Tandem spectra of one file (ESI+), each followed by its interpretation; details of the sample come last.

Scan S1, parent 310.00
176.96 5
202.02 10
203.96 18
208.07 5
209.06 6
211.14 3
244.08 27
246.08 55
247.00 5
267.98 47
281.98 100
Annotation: Likely inorganic or metal-containing ion. A better scan would help confirm this. Confidence 0.78. Retention 3.5 min. Energy setting: 35.

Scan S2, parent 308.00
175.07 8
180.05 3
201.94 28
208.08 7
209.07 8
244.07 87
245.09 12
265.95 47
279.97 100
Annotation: Likely inorganic or metal-containing ion. A better scan would help confirm this. Confidence 0.78. Retention 3.5 min. Energy setting: 35.

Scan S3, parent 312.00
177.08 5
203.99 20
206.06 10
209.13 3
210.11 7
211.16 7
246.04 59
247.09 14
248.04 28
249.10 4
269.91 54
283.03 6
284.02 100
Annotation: Likely inorganic or metal-containing ion. A better scan would help confirm this. Confidence 0.78. Retention 3.5 min. Energy setting: 35.

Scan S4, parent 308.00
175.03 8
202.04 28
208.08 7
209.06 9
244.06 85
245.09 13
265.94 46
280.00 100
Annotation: Likely inorganic or metal-containing ion. A better scan would help confirm this. Confidence 0.78. Retention 3.5 min. Energy setting: 35.

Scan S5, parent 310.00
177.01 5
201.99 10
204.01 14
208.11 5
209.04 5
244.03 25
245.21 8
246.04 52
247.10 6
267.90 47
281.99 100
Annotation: Likely inorganic or metal-containing ion. Confidence 0.80. Retention 3.5 min. Energy setting: 35.

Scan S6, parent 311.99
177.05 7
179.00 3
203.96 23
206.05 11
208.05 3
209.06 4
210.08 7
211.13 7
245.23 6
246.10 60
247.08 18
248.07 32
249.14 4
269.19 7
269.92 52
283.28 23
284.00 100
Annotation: Likely inorganic or metal-containing ion. A better scan would help confirm this. Confidence 0.78. Retention 3.5 min. Energy setting: 35.

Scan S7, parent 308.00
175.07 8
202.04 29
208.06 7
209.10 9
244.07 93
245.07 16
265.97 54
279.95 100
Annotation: Likely inorganic or metal-containing ion. Confidence 0.80. Retention 3.5 min. Energy setting: 35.

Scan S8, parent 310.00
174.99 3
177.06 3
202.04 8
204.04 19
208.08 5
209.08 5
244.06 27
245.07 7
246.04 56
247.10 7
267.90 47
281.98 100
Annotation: Likely inorganic or metal-containing ion. A better scan would help confirm this. Confidence 0.78. Retention 3.5 min. Energy setting: 35.

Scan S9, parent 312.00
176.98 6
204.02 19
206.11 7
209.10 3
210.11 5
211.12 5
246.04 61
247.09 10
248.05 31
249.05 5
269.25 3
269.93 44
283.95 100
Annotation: Likely inorganic or metal-containing ion. A better scan would help confirm this. Confidence 0.78. Retention 3.5 min. Energy setting: 35.

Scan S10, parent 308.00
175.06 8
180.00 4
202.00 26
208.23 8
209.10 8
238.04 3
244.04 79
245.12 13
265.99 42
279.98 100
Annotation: Likely metal adduct ion. Confidence 0.51. Retention 3.6 min. Energy setting: 35.

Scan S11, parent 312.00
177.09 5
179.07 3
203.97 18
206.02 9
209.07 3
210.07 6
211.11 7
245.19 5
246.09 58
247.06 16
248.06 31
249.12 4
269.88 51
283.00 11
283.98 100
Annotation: Likely inorganic or metal-containing ion. A better scan would help confirm this. Confidence 0.78. Retention 3.6 min. Energy setting: 35.

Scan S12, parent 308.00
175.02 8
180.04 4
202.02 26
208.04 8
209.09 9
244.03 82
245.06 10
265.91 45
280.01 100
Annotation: Likely inorganic or metal-containing ion. A better scan would help confirm this. Confidence 0.78. Retention 3.6 min. Energy setting: 35.

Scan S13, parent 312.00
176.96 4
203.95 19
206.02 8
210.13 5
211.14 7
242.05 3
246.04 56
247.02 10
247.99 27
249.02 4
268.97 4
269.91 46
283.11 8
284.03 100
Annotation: Likely inorganic or metal-containing ion. A better scan would help confirm this. Confidence 0.78. Retention 3.6 min. Energy setting: 35.

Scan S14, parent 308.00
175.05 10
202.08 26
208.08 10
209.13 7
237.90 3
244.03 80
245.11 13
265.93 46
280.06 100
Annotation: Likely inorganic or metal-containing ion. A better scan would help confirm this. Confidence 0.78. Retention 3.6 min. Energy setting: 35.

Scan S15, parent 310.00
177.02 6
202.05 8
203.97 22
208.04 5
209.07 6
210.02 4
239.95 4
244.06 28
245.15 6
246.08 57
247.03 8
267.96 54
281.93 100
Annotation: Likely inorganic or metal-containing ion. A better scan would help confirm this. Confidence 0.78. Retention 3.6 min. Energy setting: 35.

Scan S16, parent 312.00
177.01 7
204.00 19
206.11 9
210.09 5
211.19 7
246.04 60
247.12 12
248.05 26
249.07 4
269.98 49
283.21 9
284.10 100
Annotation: Likely inorganic or metal-containing ion. A better scan would help confirm this. Confidence 0.78. Retention 3.6 min. Energy setting: 35.

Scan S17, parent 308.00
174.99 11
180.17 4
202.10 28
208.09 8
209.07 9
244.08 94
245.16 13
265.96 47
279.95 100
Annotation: Likely inorganic or metal-containing ion. A better scan would help confirm this. Confidence 0.78. Retention 3.6 min. Energy setting: 35.

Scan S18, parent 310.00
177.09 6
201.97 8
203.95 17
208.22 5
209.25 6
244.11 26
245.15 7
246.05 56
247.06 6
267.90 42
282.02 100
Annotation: Likely inorganic or metal-containing ion. A better scan would help confirm this. Confidence 0.78. Retention 3.6 min. Energy setting: 35.

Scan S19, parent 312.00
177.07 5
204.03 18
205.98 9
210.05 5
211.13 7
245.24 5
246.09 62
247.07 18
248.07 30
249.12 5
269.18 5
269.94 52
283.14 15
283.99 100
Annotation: Likely inorganic or metal-containing ion. A better scan would help confirm this. Confidence 0.78. Retention 3.6 min. Energy setting: 35.

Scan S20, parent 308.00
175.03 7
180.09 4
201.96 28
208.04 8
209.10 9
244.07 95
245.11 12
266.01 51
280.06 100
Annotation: Likely inorganic or metal-containing ion. A better scan would help confirm this. Confidence 0.78. Retention 3.7 min. Energy setting: 35.

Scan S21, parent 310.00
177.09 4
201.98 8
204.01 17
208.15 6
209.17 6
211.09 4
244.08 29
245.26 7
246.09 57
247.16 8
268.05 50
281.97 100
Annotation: Likely inorganic or metal-containing ion. A better scan would help confirm this. Confidence 0.78. Retention 3.7 min. Energy setting: 35.

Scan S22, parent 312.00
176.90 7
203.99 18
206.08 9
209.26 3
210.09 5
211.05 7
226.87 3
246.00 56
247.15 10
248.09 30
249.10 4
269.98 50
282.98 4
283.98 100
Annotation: Likely inorganic or metal-containing ion. A better scan would help confirm this. Confidence 0.78. Retention 3.7 min. Energy setting: 35.

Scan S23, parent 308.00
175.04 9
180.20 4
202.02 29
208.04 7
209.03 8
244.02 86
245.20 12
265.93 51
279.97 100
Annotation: Likely inorganic or metal-containing ion. A better scan would help confirm this. Confidence 0.78. Retention 3.7 min. Energy setting: 35.

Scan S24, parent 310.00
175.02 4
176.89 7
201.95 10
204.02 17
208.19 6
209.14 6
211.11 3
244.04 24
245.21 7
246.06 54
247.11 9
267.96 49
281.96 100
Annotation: Likely inorganic or metal-containing ion. A better scan would help confirm this. Confidence 0.78. Retention 3.7 min. Energy setting: 35.

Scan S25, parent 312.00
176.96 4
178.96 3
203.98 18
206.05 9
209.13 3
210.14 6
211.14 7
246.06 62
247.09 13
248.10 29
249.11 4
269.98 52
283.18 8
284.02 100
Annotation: Likely inorganic or metal-containing ion. A better scan would help confirm this. Confidence 0.78. Retention 3.7 min. Energy setting: 35.

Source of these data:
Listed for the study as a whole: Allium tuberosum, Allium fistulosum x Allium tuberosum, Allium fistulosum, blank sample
MS platform: LTQ-FT (Thermo Fisher Scientific)
Sample metadata: organism: Allium fistulosum; cultivar: Nissatonegi; tissue: leaf
Study: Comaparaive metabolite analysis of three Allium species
